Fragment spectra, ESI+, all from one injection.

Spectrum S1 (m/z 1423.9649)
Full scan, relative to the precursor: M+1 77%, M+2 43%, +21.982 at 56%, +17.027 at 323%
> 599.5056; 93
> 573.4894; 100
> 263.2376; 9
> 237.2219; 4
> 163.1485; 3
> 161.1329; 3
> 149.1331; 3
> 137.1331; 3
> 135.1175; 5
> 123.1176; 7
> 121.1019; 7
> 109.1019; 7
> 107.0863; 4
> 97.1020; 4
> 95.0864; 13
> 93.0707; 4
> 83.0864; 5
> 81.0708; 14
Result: Composition C79H141O17P2+; not identified further. Much of the strong signal is not assigned to this ion. Retention time: 929 s. CE 25.

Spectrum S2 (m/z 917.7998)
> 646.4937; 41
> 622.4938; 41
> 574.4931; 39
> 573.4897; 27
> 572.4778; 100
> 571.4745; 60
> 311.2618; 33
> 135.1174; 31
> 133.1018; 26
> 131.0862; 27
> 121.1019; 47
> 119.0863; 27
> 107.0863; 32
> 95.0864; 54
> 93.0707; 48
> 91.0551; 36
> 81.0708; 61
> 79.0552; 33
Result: Best ion formula, uncertain: C57H106NO7+. What was isolated is the M+1 isotope of that ion. The spectrum may be mixed. Retention time: 928 s. CE 25.

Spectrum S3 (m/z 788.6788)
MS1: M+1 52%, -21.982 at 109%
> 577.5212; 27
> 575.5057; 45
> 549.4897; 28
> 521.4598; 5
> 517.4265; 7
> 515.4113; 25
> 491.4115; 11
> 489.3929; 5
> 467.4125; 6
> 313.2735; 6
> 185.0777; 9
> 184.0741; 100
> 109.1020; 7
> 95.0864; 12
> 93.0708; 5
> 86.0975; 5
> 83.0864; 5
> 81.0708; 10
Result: Small ions: 109.1020 C8H13+, 95.0864 C7H11+, 81.0708 C6H9+. Retention time: 928 s. CE 25.

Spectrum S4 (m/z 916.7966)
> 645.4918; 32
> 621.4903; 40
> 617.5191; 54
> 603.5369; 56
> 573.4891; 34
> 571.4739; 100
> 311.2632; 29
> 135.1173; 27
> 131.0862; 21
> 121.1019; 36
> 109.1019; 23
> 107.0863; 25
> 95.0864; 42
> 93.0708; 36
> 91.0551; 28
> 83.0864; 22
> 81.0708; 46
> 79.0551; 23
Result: Best ion formula, uncertain: C57H106NO7+. The spectrum may be mixed. Retention time: 930 s. CE 25.
Assigned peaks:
- 79.0551: C6H7+
- 81.0708: C6H9+
- 83.0864: C6H11+
- 91.0551: C7H7+
- 93.0708: C7H9+
- 95.0864: C7H11+
- 107.0863: C8H11+
- 109.1019: C8H13+
- 121.1019: C9H13+
- 131.0862: C10H11+
- 135.1173: C10H15+
- 311.2632: C22H33N+•
- 603.5369: C39H71O4+
- 617.5191: C39H69O5+

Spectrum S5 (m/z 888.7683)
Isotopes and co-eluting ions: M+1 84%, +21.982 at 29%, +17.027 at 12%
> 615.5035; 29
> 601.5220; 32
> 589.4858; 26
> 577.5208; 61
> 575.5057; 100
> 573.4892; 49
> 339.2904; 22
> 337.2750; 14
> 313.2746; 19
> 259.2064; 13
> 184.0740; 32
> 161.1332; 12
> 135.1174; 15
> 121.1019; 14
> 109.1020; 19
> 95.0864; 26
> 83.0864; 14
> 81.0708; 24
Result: Small ions: 161.1332 C12H17+, 135.1174 C10H15+, 121.1019 C9H13+, 109.1020 C8H13+, 95.0864 C7H11+, 83.0864 C6H11+, 81.0708 C6H9+. Retention time: 929 s. CE 25.

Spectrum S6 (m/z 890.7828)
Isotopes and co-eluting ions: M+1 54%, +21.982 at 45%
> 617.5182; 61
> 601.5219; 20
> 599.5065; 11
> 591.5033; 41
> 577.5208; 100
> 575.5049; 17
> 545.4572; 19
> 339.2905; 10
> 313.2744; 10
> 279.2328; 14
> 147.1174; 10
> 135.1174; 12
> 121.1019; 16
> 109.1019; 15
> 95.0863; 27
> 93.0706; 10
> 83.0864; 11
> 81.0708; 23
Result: Composition C55H104NO7+; not identified further. Likely class: Glycerolipids. Retention time: 930 s. CE 25.
Assigned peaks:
- 81.0708: C6H9+
- 83.0864: C6H11+
- 93.0706: C7H9+
- 95.0863: C7H11+
- 109.1019: C8H13+
- 121.1019: C9H13+
- 135.1174: C10H15+
- 147.1174: C11H15+
- 591.5033: C37H67O5+
- 601.5219: C39H69O4+
- 617.5182: C39H69O5+

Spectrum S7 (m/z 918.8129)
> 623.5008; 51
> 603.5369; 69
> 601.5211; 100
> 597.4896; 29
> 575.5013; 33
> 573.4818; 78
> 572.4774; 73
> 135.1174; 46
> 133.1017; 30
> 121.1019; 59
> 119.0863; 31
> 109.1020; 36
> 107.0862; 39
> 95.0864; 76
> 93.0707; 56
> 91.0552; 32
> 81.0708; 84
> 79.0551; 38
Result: Composition C57H108NO7+; not identified further. Likely class: Glycerolipids. A better scan would help confirm this. The spectrum may be mixed. Retention time: 929 s. CE 25.
Assigned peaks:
- 79.0551: C6H7+
- 81.0708: C6H9+
- 91.0552: C7H7+
- 93.0707: C7H9+
- 95.0864: C7H11+
- 107.0862: C8H11+
- 109.1020: C8H13+
- 119.0863: C9H11+
- 121.1019: C9H13+
- 133.1017: C10H13+
- 135.1174: C10H15+
- 573.4818: C36H63NO4+•
- 603.5369: C39H71O4+

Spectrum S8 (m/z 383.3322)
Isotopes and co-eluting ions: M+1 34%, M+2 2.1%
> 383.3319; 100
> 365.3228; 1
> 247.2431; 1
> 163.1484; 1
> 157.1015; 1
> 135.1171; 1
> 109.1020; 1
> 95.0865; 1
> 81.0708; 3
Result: [M+H]+ of C27H42O; best candidate, uncertain: 3,5-cholestadien-7-one, CC(C)CCCC(C)C1CCC2C3C(=O)C=C4C=CCCC4(C)C3CCC12C. Likely class: Steroids and steroid derivatives. Retention time: 917 s. CE 25.
Ranked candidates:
- 3,5-cholestadien-7-one, CC(C)CCCC(C)C1CCC2C3C(=O)C=C4C=CCCC4(C)C3CCC12C as [M+H]+ (0.51)
- CC(C)CCCC(C)C1CCC2C3=CC=C4CC(=O)CCC4(C)C3CCC21C as [M+H]+ (0.13)
- 7-Oxocholesterol, CC(C)CCCC(C)C1CCC2C3C(=O)C=C4CC(O)CCC4(C)C3CCC12C as [M+H-H2O]+ (0.04)
- CC(C)CCCC(C)C1CCC2C3C(C=O)=C4C=CCCC4(C)C3CCC12C as [M+H]+ (0.04)
- none of these (0.28)
Assigned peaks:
- 81.0708: C6H9+
- 95.0865: C7H11+
- 109.1020: C8H13+
- 135.1171: C10H15+
- 157.1015: C12H13+
- 247.2431: C18H31+
- 365.3228: C27H41+
- 383.3319: C27H43O+ precursor

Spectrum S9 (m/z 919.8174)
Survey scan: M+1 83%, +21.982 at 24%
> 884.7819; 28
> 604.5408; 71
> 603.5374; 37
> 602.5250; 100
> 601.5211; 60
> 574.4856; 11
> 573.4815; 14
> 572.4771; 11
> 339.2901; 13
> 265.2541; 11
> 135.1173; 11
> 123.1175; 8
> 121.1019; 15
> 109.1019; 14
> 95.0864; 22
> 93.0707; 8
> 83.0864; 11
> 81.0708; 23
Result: Composition C57H108NO7+; not identified further. What was isolated is the M+1 isotope of that ion. Retention time: 924 s. CE 25.

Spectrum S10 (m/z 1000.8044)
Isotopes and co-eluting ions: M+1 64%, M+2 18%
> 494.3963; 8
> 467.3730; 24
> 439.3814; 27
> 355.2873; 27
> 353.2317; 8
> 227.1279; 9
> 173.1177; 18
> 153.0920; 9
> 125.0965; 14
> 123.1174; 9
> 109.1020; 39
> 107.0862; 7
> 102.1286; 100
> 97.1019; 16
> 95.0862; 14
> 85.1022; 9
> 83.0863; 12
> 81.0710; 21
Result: Small ions: 123.1174 C9H15+, 109.1020 C8H13+, 107.0862 C8H11+, 102.1286 C6H16N+, 97.1019 C7H13+, 95.0862 C7H11+, 85.1022 C6H13+, 83.0863 C6H11+, 81.0710 C6H9+. Retention time: 920 s. CE 25.

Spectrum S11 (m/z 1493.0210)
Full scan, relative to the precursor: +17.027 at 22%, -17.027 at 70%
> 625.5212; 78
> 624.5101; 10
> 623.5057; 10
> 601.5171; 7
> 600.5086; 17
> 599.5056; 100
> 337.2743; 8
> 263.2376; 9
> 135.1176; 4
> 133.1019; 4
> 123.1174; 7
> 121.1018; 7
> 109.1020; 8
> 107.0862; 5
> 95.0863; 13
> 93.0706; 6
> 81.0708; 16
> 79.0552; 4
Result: Best ion formula, uncertain: C83H148NO17P2+. Much of the strong signal is not assigned to this ion. Retention time: 928 s. CE 25.

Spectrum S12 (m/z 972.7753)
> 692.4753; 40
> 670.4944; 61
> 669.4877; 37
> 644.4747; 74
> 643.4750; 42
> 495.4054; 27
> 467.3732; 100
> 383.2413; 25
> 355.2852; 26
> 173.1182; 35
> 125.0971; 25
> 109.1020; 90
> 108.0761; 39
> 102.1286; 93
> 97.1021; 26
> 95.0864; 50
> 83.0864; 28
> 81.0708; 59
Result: Small ions: 125.0971 C8H13O+, 109.1020 C8H13+, 102.1286 C6H16N+, 97.1021 C7H13+, 95.0864 C7H11+, 83.0864 C6H11+, 81.0708 C6H9+. The spectrum may be mixed. Retention time: 917 s. CE 25.

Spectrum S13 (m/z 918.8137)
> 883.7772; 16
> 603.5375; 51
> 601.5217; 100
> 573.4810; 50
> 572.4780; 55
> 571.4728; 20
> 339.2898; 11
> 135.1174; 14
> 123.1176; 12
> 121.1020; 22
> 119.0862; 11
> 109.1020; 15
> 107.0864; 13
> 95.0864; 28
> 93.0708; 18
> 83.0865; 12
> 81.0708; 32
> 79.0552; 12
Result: Small ions: 135.1174 C10H15+, 123.1176 C9H15+, 121.1020 C9H13+, 119.0862 C9H11+, 109.1020 C8H13+, 107.0864 C8H11+, 95.0864 C7H11+, 93.0708 C7H9+, 83.0865 C6H11+, 81.0708 C6H9+, 79.0552 C6H7+. The spectrum may be mixed. Retention time: 922 s. CE 25.

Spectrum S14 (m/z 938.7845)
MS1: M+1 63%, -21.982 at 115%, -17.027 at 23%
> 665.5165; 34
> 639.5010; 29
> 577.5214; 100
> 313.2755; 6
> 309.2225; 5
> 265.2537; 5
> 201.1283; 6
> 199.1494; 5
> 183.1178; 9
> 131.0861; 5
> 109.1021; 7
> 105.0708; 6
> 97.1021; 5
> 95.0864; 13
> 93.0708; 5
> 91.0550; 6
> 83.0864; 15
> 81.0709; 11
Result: Best ion formula, uncertain: C57H105NNaO7+. Another ion of the same compound would help confirm this. Retention time: 919 s. CE 25.
Assigned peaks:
- 81.0709: C6H9+
- 83.0864: C6H11+
- 91.0550: C7H7+
- 93.0708: C7H9+
- 95.0864: C7H11+
- 97.1021: C7H13+
- 105.0708: C8H9+
- 109.1021: C8H13+
- 131.0861: C10H11+
- 183.1178: C14H15+
- 199.1494: C15H19+
- 201.1283: C14H17O+
- 265.2537: C18H33O+
- 313.2755: C19H37O3+
- 639.5010: C39H68NaO5+
- 665.5165: C41H70NaO5+

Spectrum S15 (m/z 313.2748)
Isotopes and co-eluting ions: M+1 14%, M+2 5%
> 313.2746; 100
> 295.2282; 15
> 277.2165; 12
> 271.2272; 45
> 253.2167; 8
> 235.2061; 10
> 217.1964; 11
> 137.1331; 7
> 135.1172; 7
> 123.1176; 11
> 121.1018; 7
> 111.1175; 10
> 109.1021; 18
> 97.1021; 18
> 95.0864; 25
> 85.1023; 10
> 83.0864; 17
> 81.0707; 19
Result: Composition C19H37O3+; not identified further. Possibly formed in the source. Retention time: 918 s. CE 25.
Assigned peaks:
- 81.0707: C6H9+
- 83.0864: C6H11+
- 85.1023: C6H13+
- 95.0864: C7H11+
- 97.1021: C7H13+
- 109.1021: C8H13+
- 111.1175: C8H15+
- 121.1018: C9H13+
- 123.1176: C9H15+
- 135.1172: C10H15+
- 137.1331: C10H17+
- 217.1964: C16H25+
- 313.2746: C19H37O3+ precursor

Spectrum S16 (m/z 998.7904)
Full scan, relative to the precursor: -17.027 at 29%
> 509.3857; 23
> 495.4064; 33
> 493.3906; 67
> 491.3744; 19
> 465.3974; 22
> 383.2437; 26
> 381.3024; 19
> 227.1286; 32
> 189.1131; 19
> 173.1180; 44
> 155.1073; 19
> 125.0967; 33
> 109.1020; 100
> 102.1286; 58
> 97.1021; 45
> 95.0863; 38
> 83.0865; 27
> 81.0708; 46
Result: Small ions: 109.1020 C8H13+, 102.1286 C6H16N+, 97.1021 C7H13+, 95.0863 C7H11+, 83.0865 C6H11+, 81.0708 C6H9+. Retention time: 920 s. CE 25.

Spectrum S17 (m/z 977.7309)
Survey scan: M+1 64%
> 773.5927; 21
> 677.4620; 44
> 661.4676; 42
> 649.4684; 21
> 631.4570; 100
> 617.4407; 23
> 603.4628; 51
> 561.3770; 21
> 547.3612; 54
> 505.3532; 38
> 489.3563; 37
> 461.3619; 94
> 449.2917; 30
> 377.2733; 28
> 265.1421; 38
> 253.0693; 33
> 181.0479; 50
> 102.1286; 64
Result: Small ions: 102.1286 C6H16N+. Retention time: 922 s. CE 25.

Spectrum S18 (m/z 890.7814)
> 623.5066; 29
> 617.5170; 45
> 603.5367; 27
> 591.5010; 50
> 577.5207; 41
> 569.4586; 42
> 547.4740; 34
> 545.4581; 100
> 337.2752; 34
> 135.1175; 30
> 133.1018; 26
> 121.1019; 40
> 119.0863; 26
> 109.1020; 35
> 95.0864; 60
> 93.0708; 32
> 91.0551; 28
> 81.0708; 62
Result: Composition C55H104NO7+; not identified further. Likely class: Glycerolipids. A better scan would help confirm this. The spectrum may be mixed. Retention time: 922 s. CE 25.
Assigned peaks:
- 81.0708: C6H9+
- 91.0551: C7H7+
- 93.0708: C7H9+
- 95.0864: C7H11+
- 109.1020: C8H13+
- 119.0863: C9H11+
- 121.1019: C9H13+
- 133.1018: C10H13+
- 135.1175: C10H15+
- 337.2752: C21H37O3+
- 591.5010: C37H67O5+
- 617.5170: C39H69O5+

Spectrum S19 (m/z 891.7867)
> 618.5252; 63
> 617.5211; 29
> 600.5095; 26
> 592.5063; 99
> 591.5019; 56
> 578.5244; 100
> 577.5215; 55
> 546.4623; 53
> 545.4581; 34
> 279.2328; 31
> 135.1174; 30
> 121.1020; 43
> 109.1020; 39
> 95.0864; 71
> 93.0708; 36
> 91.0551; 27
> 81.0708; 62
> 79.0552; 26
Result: Composition C55H104NO7+; not identified further. Likely class: Glycerolipids. What was isolated is the M+1 isotope of that ion. The spectrum may be mixed. Retention time: 927 s. CE 25.

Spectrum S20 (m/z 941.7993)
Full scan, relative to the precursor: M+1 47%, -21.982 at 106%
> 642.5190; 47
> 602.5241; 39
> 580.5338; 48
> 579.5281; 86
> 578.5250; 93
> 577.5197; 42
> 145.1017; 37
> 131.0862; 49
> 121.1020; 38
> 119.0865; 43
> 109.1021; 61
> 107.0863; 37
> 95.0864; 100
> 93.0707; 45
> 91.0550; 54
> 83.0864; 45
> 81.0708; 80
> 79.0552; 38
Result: Small ions: 145.1017 C11H13+, 131.0862 C10H11+, 121.1020 C9H13+, 119.0865 C9H11+, 109.1021 C8H13+, 107.0863 C8H11+, 95.0864 C7H11+, 93.0707 C7H9+, 91.0550 C7H7+, 83.0864 C6H11+, 81.0708 C6H9+, 79.0552 C6H7+. Often a marker: 91.0550 (benzyl or tropylium); isomers are possible. Retention time: 927 s. CE 25.

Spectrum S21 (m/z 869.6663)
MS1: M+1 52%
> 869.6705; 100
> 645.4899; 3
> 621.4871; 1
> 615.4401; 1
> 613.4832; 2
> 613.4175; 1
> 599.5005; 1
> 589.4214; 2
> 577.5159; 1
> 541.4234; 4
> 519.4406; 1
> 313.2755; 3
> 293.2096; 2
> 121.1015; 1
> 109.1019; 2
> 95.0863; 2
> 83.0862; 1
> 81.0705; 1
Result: Best ion formula, uncertain: C55H90NaO6+. Likely class: Glycerolipids. Retention time: 917 s. CE 25.
Assigned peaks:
- 81.0705: C6H9+
- 83.0862: C6H11+
- 95.0863: C7H11+
- 109.1019: C8H13+
- 121.1015: C9H13+
- 313.2755: C19H37O3+
- 519.4406: C31H60NaO4+
- 613.4832: C37H66NaO5+
- 645.4899: C41H66NaO4+
- 869.6705: C55H90NaO6+ precursor

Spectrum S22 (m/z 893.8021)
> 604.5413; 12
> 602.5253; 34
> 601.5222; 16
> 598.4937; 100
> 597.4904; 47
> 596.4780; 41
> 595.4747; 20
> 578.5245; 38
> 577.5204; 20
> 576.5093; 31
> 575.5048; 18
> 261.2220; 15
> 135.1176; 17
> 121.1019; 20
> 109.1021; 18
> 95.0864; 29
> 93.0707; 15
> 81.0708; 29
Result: Best ion formula, uncertain: C55H106NO7+. What was isolated is the M+1 isotope of that ion. The spectrum may be mixed. Retention time: 924 s. CE 25.

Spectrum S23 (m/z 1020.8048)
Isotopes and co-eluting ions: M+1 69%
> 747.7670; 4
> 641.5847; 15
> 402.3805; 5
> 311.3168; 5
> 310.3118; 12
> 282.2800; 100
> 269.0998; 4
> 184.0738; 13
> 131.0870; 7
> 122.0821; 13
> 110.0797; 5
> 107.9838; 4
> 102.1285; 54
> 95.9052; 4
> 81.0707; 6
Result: Composition C67H106NO6+; not identified further. A better scan would help confirm this. Retention time: 927 s. CE 25.

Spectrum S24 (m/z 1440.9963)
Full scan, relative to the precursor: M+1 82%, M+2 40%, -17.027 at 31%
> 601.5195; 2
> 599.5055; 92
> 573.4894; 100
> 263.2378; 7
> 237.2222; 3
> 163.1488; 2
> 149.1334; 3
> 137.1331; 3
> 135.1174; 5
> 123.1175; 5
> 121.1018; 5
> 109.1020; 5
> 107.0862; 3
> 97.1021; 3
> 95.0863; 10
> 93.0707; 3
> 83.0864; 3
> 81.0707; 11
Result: Best ion formula, uncertain: C79H144NO17P2+. Much of the strong signal is not assigned to this ion. Retention time: 929 s. CE 25.

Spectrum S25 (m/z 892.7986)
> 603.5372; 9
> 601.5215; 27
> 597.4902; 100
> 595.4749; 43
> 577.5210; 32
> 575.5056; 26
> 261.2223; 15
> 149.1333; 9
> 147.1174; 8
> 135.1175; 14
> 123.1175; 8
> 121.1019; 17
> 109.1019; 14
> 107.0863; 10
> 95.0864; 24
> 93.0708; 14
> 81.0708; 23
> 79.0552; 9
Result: Best ion formula, uncertain: C55H106NO7+. The spectrum may be mixed. Retention time: 925 s. CE 25.

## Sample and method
Mass spectrometer: Thermo Q Exactive Plus Orbitrap
This injection: run type: pooled QC; method: positive mode, reversed phase C18; material: Liver; chromatography: Reversed phase; ACQUITY UPLC CSH C18 (100 x 2.1mm,1.7um)
Project: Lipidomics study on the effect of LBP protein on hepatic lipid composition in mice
